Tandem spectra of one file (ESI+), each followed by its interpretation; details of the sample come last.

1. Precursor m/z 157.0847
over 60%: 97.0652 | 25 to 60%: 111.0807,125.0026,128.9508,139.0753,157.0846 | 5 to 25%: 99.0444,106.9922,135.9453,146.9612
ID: Neutral losses: H2O to 139.0753. Low-mass fragments fit 111.0807 C7H11O+, 99.0444 C5H7O2+, 97.0652 C6H9O+. Formula: undetermined. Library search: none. It comes off at 53 s.

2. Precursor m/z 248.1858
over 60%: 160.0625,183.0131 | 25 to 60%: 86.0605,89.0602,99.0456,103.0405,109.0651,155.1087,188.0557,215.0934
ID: Ion formula probably C12H26NO4+. Some main peaks are unassigned, so the spectrum may be mixed. It comes off at 50 s.

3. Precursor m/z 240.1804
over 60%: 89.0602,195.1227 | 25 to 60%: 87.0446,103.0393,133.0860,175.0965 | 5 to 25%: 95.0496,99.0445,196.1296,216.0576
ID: Ion formula probably C10H26NO5+. Confidence 0.58. It comes off at 45 s.
Peaks: 195.1227 = C8H19O5+ | 103.0393 = C4H7O3+ | 99.0445 = C5H7O2+ | 95.0496 = C6H7O+ | 89.0602 = C4H9O2+ | 87.0446 = C4H7O2+

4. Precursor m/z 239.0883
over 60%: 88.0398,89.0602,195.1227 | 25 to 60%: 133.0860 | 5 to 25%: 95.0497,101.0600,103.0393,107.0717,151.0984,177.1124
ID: Low-mass fragments fit 103.0393 C4H7O3+, 101.0600 C5H9O2+, 95.0497 C6H7O+, 89.0602 C4H9O2+, 88.0398 C3H6NO2+. Formula: undetermined. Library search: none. It comes off at 46 s.

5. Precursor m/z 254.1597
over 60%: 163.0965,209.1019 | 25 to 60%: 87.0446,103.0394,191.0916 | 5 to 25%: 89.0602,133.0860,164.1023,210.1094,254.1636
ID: C10H24NO6+; most likely C10H20O6 as [M+NH4]+. No structure assigned. Confidence 0.80. It comes off at 40 s.
Peaks: 209.1019 = C8H17O6+ | 191.0916 = C8H15O5+ | 163.0965 = C7H15O4+ | 103.0394 = C4H7O3+ | 89.0602 = C4H9O2+ | 87.0446 = C4H7O2+

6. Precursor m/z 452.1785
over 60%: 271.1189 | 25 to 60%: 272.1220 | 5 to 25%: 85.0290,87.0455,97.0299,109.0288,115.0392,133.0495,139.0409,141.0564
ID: [M+NH4]+ of C18H26O12; a weak lead is COc1cc(OC2OC(COC3OCC(O)(CO)C3O)C(O)C(O)C2O)ccc1O or something close to it. Confidence 0.51. It comes off at 37 s.
Peaks: 271.1189 = C13H19O6+ | 133.0495 = C5H9O4+ | 115.0392 = C5H7O3+ | 109.0288 = C6H5O2+ | 85.0290 = C4H5O2+

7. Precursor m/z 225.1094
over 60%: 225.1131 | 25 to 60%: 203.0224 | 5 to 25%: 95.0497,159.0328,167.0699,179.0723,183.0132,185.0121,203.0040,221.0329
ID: Formula: undetermined. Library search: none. It comes off at 51 s.

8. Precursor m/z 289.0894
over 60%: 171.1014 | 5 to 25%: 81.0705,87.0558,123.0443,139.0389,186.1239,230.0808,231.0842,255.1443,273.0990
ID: Low-mass fragments fit 123.0443 C7H7O2+, 87.0558 C3H7N2O+, 81.0705 C6H9+. Tentative formulas, best first: C16H17O3S+ 0.27. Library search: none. It comes off at 52 s.

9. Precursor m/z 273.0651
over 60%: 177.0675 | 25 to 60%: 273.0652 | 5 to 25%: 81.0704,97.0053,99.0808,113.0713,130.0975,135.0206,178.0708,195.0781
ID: Low-mass fragments fit 130.0975 C5H12N3O+, 113.0713 C5H9N2O+, 99.0808 C6H11O+, 81.0704 C6H9+. Tentative formulas, best first: C14H15ClNaO2+ 0.08. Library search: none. It comes off at 39 s.

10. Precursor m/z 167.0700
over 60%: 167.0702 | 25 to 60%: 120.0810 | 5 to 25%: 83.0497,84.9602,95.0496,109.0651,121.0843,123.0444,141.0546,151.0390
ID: Low-mass fragments fit 123.0444 C7H7O2+, 109.0651 C7H9O+, 95.0496 C6H7O+, 83.0497 C5H7O+. Formula: undetermined. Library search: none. It comes off at 40 s.

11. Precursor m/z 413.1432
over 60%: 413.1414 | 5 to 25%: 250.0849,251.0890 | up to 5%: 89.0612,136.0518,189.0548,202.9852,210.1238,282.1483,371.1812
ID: C17H26NaO10+; most likely C17H26O10 as [M+Na]+. No structure assigned. This scan alone may not settle the call. Confidence 0.90. It comes off at 47 s.
Peaks: 413.1414 = precursor | 251.0890 = C11H16NaO5+ | 189.0548 = C11H9O3+ | 136.0518 = C8H8O2+•
Ranked candidates for C17H26O10 [M+Na]+: 0.39 COc1cc(CC(O)CO)cc(OC)c1OC1OC(CO)C(O)C(O)C1O | 0.61 none of these

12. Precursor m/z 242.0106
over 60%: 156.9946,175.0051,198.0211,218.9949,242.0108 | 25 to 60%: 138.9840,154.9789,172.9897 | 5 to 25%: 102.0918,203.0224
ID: Probably not a sample metabolite as such: iron adduct ion, FeC8H12NO4+. Confidence 0.91. It comes off at 53 s.

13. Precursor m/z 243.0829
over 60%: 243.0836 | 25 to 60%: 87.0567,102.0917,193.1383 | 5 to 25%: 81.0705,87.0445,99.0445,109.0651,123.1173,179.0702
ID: Low-mass fragments fit 99.0445 C5H7O2+, 87.0445 C4H7O2+, 81.0705 C6H9+. Formula: undetermined. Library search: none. It comes off at 48 s.

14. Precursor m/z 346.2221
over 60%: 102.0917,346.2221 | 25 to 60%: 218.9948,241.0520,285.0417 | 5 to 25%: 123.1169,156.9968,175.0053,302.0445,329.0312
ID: Ion formula probably C17H32NO6+. It comes off at 53 s.

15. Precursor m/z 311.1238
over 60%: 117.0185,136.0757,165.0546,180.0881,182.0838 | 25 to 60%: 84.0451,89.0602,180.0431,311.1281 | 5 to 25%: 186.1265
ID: The ion is C14H19N2O6+. Likely class: Carboxylic acids and derivatives. Confidence 1.00. It comes off at 39 s.
Peaks: 311.1281 = precursor | 182.0838 = C12H10N2+• | 180.0431 = C9H8O4+• | 165.0546 = C9H9O3+ | 136.0757 = C8H10NO+ | 117.0185 = C4H5O4+ | 89.0602 = C4H9O2+ | 84.0451 = C4H6NO+

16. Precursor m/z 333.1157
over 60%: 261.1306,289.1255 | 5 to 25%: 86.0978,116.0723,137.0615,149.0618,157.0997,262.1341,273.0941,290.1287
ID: [M+Na]+ of C12H22O9; best candidate, uncertain: O=C(O)C(=O)OCCOCCOCCOCCOCCO. Confidence 0.62. It comes off at 45 s.
Peaks: 289.1255 = C11H22NaO7+ | 273.0941 = C10H18NaO7+ | 261.1306 = C10H22NaO6+
Ranked candidates for C12H22O9 [M+Na]+: 0.62 O=C(O)C(=O)OCCOCCOCCOCCOCCO | 0.38 none of these

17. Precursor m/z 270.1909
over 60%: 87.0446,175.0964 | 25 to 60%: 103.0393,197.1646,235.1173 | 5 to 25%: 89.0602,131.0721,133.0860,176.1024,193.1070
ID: C11H28NO6+; most likely C11H24O6 as [M+NH4]+. No structure assigned. This scan alone may not settle the call. Confidence 0.74. It comes off at 47 s.
Peaks: 193.1070 = C8H17O5+ | 175.0964 = C8H15O4+ | 103.0393 = C4H7O3+ | 89.0602 = C4H9O2+ | 87.0446 = C4H7O2+

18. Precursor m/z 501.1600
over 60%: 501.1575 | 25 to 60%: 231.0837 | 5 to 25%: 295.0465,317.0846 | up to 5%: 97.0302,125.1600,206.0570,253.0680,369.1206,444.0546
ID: C20H30NaO13+; most likely C20H30O13 as [M+Na]+. No structure assigned. This scan alone may not settle the call. Confidence 0.82. It comes off at 41 s.
Peaks: 501.1575 = precursor | 369.1206 = C17H21O9+ | 317.0846 = C11H18NaO9+ | 253.0680 = C10H14NaO6+ | 231.0837 = C8H16NaO6+

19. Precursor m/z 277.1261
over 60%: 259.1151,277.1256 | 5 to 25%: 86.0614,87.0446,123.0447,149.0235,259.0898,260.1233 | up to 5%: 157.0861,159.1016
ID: C10H22NaO7+; most likely C10H22O7 as [M+Na]+. No structure assigned. Confidence 0.74. It comes off at 42 s.
Peaks: 277.1256 = precursor | 259.1151 = C10H20NaO6+ | 159.1016 = C8H15O3+ | 157.0861 = C8H13O3+ | 123.0447 = C7H7O2+ | 87.0446 = C4H7O2+
Ranked candidates for C10H22O7 [M+Na]+: 0.10 Dipentaerythritol, OCC(CO)(CO)COCC(CO)(CO)CO | 0.90 none of these

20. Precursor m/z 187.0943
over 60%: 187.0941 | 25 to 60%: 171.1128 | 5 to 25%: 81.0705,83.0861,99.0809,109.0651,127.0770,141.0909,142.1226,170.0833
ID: Formula: undetermined. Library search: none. It comes off at 46 s.

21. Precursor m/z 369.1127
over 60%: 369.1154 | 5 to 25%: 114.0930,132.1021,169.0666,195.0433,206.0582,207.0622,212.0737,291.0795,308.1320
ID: Formula: undetermined. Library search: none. It comes off at 47 s.

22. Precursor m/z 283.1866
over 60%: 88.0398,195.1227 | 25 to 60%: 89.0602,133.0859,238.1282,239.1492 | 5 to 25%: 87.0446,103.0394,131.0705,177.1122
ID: Low-mass fragments fit 131.0705 C6H11O3+, 103.0394 C4H7O3+, 89.0602 C4H9O2+, 87.0446 C4H7O2+. Tentative formulas, best first: C11H27N2O6+ 0.22. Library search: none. It comes off at 44 s.

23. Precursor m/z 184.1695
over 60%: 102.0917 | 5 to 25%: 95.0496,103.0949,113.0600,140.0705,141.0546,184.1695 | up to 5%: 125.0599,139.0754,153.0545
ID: C11H22NO+; most likely C11H21NO as [M+H]+. No structure assigned. Confidence 0.75. It comes off at 36 s.
Peaks: 184.1695 = precursor | 102.0917 = C5H12NO+ | 95.0496 = C6H7O+

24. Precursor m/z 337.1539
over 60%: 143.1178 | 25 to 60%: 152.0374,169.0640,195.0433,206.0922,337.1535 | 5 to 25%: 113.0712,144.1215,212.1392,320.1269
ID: Tentative formulas, best first: C12H25N4O5S+ 0.64. If right, neutral C12H24N4O5S, [M+H]+. Under C12H25N4O5S+: peaks explained: 320.1269 C12H22N3O5S+, 212.1392 C10H18N3O2+, 206.0922 C10H12N3O2+, 195.0433 C5H11N2O4S+, 169.0640 C4H13N2O3S+, 152.0374 C4H10NO3S+, 143.1178 C7H15N2O+, 113.0712 C5H9N2O+. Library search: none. It comes off at 54 s.

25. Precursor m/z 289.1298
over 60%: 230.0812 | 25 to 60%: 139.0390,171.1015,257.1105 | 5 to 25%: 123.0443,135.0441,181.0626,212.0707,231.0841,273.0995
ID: Low-mass fragments fit 123.0443 C7H7O2+. Formula: undetermined. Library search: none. It comes off at 41 s.

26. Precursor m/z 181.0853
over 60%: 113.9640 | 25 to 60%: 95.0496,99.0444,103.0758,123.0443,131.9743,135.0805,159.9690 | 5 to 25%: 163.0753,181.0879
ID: Ion formula probably C10H13O3+. It comes off at 46 s.

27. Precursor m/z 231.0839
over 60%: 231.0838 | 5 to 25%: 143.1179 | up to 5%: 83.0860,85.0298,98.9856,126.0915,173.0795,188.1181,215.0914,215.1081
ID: Formula: undetermined. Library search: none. It comes off at 44 s.

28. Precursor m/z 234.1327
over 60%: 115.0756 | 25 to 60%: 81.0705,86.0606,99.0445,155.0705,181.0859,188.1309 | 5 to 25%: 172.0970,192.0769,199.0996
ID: Ion formula probably C10H20NO5+. Confidence 0.84. It comes off at 39 s.
Peaks: 181.0859 = C10H13O3+ | 172.0970 = C8H14NO3+ | 155.0705 = C8H11O3+ | 115.0756 = C6H11O2+ | 99.0445 = C5H7O2+ | 86.0606 = C4H8NO+ | 81.0705 = C6H9+

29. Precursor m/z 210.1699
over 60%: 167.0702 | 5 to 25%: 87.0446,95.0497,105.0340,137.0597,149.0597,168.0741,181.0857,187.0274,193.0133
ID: Formula: undetermined. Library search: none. It comes off at 49 s.

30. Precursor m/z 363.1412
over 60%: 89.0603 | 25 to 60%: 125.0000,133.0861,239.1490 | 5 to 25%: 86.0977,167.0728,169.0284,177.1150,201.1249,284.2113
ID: C12H28O10P+; most likely C12H27O10P as [M+H]+. No structure assigned. Likely class: Organic phosphoric acids and derivatives. Confidence 0.80. It comes off at 37 s.
Peaks: 239.1490 = C10H23O6+ | 125.0000 = C2H6O4P+ | 89.0603 = C4H9O2+
Ranked candidates for C12H27O10P [M+H]+: 0.45 hexaethylene glycol monophosphate, O=P(O)(O)OCCOCCOCCOCCOCCOCCO | 0.04 bis[2-[2-(2-hydroxyethoxy)ethoxy]ethyl] hydrogen phosphate, O=P(O)(OCCOCCOCCO)OCCOCCOCCO | 0.51 none of these

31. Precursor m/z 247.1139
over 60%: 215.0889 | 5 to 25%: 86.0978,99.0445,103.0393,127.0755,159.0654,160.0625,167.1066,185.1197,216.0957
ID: Neutral losses: CH4O to 215.0889. Formula: undetermined. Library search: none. It comes off at 49 s.

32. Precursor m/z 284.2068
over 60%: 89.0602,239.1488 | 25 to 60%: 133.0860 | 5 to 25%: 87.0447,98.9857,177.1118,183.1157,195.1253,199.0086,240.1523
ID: C12H30NO6+; most likely C12H26O6 as [M+NH4]+. No structure assigned. This scan alone may not settle the call. Confidence 0.71. It comes off at 40 s.
Peaks: 239.1488 = C10H23O6+ | 89.0602 = C4H9O2+ | 87.0447 = C4H7O2+

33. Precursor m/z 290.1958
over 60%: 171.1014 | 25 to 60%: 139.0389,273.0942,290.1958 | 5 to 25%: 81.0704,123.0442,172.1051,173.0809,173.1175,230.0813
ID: Ion formula probably C14H28NO5+. This scan alone may not settle the call. Confidence 0.74. It comes off at 50 s.
Peaks: 290.1958 = precursor | 173.1175 = C9H17O3+ | 173.0809 = C8H13O4+ | 171.1014 = C9H15O3+ | 139.0389 = C7H7O3+ | 123.0442 = C7H7O2+ | 81.0704 = C6H9+

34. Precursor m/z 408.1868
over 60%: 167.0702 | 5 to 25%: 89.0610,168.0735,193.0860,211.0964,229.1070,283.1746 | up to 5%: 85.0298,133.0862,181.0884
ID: [M+NH4]+ of C17H26O10; a weak lead is COc1cc(CC(O)CO)cc(OC)c1OC1OC(CO)C(O)C(O)C1O or something close to it. Confidence 0.53. It comes off at 52 s.
Peaks: 283.1746 = C12H27O7+ | 229.1070 = C11H17O5+ | 211.0964 = C11H15O4+ | 193.0860 = C11H13O3+ | 167.0702 = C9H11O3+
Ranked candidates for C17H26O10 [M+NH4]+: 0.53 COc1cc(CC(O)CO)cc(OC)c1OC1OC(CO)C(O)C(O)C1O | 0.10 Todatriol glucoside, COc1cc(CC(O)COC2OC(CO)C(O)C(O)C2O)cc(O)c1OC | 0.06 COc1cc(CC(O)COC2OC(CO)C(O)C(O)C2O)cc(OC)c1O | 0.31 none of these

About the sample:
Sample origin: Homo sapiens
Mass spectrometer: Q Exactive
Study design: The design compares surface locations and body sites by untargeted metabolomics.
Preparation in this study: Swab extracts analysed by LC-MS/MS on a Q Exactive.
Area: right
Material: skin swab
Dataset: MS Human habitat Group 3
